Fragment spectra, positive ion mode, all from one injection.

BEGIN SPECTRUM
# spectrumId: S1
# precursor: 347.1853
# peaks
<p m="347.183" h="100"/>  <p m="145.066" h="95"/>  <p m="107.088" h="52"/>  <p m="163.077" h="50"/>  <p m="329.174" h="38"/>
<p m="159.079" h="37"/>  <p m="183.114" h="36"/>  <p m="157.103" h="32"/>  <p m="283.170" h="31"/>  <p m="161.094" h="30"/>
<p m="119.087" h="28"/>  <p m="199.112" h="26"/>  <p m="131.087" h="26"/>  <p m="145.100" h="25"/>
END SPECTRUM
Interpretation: Neutral losses: CH2O2 + H2O to 283.170. Formula: undetermined. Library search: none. Retention 121 s.

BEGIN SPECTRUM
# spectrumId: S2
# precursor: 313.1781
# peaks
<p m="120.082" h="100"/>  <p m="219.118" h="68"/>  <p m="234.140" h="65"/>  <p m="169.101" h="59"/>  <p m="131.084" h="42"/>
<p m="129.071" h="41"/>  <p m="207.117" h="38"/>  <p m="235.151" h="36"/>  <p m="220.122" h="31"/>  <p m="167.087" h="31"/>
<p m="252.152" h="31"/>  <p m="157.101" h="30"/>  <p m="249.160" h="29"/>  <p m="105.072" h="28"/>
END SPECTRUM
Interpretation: Fragments with one fitting formula: 169.101 C13H13+, 157.101 C12H13+, 129.071 C10H9+, 120.082 C8H10N+. Formula: undetermined. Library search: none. Retention 122 s.

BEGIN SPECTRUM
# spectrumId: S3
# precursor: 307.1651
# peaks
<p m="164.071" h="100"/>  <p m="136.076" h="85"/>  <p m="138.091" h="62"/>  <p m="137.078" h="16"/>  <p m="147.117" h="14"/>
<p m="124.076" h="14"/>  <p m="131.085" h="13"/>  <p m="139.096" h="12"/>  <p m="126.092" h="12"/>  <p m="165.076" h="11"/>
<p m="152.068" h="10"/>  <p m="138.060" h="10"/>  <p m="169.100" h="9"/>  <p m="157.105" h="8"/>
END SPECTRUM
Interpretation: Best ion formula, uncertain: C16H23N2O4+. This scan alone may not settle the call. Retention 122 s.
Annotated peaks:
m/z 124.076 C7H10NO+ (C9H13NO3 lost)
m/z 126.092 C7H12NO+ (C9H11NO3 lost)
m/z 131.085 C10H11+ (C6H12N2O4 lost)
m/z 136.076 C8H10NO+ (C8H13NO3 lost)
m/z 138.091 C8H12NO+ (C8H11NO3 lost)
m/z 147.117 C11H15+ (C5H8N2O4 lost)
m/z 164.071 C9H10NO2+ (C7H13NO2 lost)

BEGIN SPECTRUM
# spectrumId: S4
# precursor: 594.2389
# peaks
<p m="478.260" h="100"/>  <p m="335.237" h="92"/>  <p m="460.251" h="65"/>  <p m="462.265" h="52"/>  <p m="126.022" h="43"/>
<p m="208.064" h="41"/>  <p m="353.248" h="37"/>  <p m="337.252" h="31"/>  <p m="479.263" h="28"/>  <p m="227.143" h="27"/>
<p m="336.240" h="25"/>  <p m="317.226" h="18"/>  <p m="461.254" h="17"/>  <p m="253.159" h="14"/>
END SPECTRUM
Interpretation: Ion C26H44NO10S2+, likely [M+H]+ of C26H43NO10S2; structure open. Class: Steroids and steroid derivatives. Retention 123 s.
Ranked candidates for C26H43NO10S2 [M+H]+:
CC(CCC(=O)NCCS(=O)(=O)O)C1CCC2C3C(=O)CC4CC(OS(=O)(=O)O)CCC4(C)C3CC(O)C12C (in silico): 0.04
CC(CCC(=O)NCCS(=O)(=O)O)C1CCC2C3C(OS(=O)(=O)O)CC4CC(=O)CCC4(C)C3CC(O)C12C (in silico): 0.03
CC(CCC(=O)NCCS(=O)(=O)O)C1CCC2C3C(O)CC4CC(=O)CCC4(C)C3CC(OS(=O)(=O)O)C12C (in silico): 0.03
something else: 0.90
Annotated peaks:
m/z 126.022 C2H8NO3S+
m/z 208.064 C7H14NO4S+
m/z 227.143 C16H19O+
m/z 253.159 C18H21O+
m/z 317.226 C24H29+
m/z 335.237 C24H31O+
m/z 337.252 C24H33O+
m/z 353.248 C24H33O2+
m/z 460.251 C23H40O7S+•

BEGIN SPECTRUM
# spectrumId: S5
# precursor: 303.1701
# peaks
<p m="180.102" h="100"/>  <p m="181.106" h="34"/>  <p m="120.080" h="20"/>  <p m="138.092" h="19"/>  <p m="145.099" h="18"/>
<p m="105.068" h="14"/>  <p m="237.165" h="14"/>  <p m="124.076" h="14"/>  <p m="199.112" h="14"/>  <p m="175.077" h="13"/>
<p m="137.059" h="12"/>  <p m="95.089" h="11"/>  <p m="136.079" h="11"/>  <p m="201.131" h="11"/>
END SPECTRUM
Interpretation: Best ion formula, uncertain: C17H23N2O3+. Retention 123 s.
Annotated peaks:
m/z 120.080 C8H10N+ (C9H13NO3 lost)
m/z 124.076 C7H10NO+ (C10H13NO2 lost)
m/z 138.092 C8H12NO+ (C9H11NO2 lost)
m/z 175.077 C11H11O2+ (C6H12N2O lost)
m/z 180.102 C10H14NO2+ (C7H9NO lost)
m/z 199.112 C14H15O+ (C3H8N2O2 lost)

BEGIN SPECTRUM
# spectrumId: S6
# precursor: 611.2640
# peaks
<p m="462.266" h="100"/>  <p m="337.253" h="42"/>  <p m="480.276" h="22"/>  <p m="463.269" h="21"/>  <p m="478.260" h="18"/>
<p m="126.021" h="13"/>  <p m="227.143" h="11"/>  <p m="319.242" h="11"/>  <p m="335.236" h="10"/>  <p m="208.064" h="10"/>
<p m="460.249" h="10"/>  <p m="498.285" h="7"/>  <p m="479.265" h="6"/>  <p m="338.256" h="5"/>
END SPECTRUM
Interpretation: Ion C26H47N2O10S2+, likely [M+NH4]+ of C26H43NO10S2; structure open. This scan alone may not settle the call. Retention 123 s.
Annotated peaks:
m/z 208.064 C7H14NO4S+
m/z 227.143 C16H19O+

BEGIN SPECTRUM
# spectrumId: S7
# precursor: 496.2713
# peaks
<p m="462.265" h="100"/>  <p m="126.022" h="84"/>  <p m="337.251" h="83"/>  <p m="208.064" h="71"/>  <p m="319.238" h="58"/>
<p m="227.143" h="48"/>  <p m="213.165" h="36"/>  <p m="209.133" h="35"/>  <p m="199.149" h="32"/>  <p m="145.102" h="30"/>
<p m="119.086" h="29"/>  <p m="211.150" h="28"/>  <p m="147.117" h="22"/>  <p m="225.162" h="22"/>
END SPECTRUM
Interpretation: Best ion formula, uncertain: C26H42NO6S+. Retention 124 s.
Annotated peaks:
m/z 119.086 C9H11+
m/z 126.022 C2H8NO3S+
m/z 145.102 C11H13+
m/z 147.117 C11H15+
m/z 199.149 C15H19+
m/z 208.064 C7H14NO4S+
m/z 209.133 C16H17+
m/z 211.150 C16H19+
m/z 213.165 C16H21+
m/z 227.143 C16H19O+

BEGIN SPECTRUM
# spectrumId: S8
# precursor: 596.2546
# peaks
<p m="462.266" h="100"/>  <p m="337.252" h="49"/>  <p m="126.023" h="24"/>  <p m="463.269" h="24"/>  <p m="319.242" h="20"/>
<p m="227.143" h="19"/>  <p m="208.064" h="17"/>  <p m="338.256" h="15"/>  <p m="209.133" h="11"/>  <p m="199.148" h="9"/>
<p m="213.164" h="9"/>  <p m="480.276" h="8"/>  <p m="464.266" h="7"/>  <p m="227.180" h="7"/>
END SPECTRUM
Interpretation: [M+H]+ of C26H45NO10S2; a weak lead is 3-Sulfocholyltaurine, CC(CCC(=O)NCCS(=O)(=O)O)C1CCC2C3C(O)CC4CC(OS(=O)(=O)O)CCC4(C)C3CC(O)C12C or something close to it. Class: Steroids and steroid derivatives. Retention 126 s.
Ranked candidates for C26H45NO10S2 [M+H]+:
3-Sulfocholyltaurine, CC(CCC(=O)NCCS(=O)(=O)O)C1CCC2C3C(O)CC4CC(OS(=O)(=O)O)CCC4(C)C3CC(O)C12C: 0.40
CC(CCC(=O)NCCS(=O)(=O)O)C1CCC2C3C(OS(=O)(=O)O)CC4CC(O)CCC4(C)C3CC(O)C12C: 0.13
CC(CCC(=O)NCCS(=O)(=O)O)C1CCC2C3C(OS(=O)(=O)O)C(O)C4CC(O)CCC4(C)C3CCC12C: 0.06
something else: 0.41
Annotated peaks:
m/z 126.023 C2H8NO3S+
m/z 199.148 C15H19+
m/z 208.064 C7H14NO4S+
m/z 209.133 C16H17+
m/z 213.164 C16H21+
m/z 227.143 C16H19O+
m/z 227.180 C17H23+
m/z 319.242 C24H31+
m/z 337.252 C24H33O+

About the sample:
Organism: Mus musculus
Acquired on: impact
Material: feces
Genotype: ApoE knockout
Dataset: ApoE-Knockout Mice Hypoxia Antibiotics
Tags: Fecal, Mouse, Hypoxia
